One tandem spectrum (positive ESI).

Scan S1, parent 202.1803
{"mz": 56.0547, "i": 23.06}
{"mz": 57.0694, "i": 86.52} C4H9+
{"mz": 58.0665, "i": 63.57} C3H8N+
{"mz": 69.0564, "i": 27.54}
{"mz": 79.0546, "i": 35.06} C6H7+
{"mz": 82.0667, "i": 62.30} C5H8N+
{"mz": 84.0800, "i": 100.00} C5H10N+
{"mz": 85.0664, "i": 27.73} C5H9O+
{"mz": 102.0937, "i": 29.98}
{"mz": 132.9013, "i": 26.29}
What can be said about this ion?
[M+H]+ of C11H23NO2; a weak lead is 4-Hydroxy-1-(2-hydroxyethyl)-2,2,6,6-tetramethylpiperidine, CC1(C)CC(O)CC(C)(C)N1CCO or something close to it. Confidence 0.58. It comes off at 20 s.
Chance of each structure for C11H23NO2 [M+H]+: 0.43 4-Hydroxy-1-(2-hydroxyethyl)-2,2,6,6-tetramethylpiperidine, CC1(C)CC(O)CC(C)(C)N1CCO; 0.04 1-(methoxymethyl)-2,2,6,6-tetramethylpiperidin-4-ol, COCN1C(C)(C)CC(O)CC1(C)C; 0.53 something else

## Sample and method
The study covers: Scopulariopsis sp, Beauveria sp.
Mass spectrometer: 6545 Quadrupole Time-of-Flight
Sample: extract: ethyl acetate; strain: CMB-F638; material: fungal culture extract
Data set: FISH LIBRARY Lipodepsipeptides
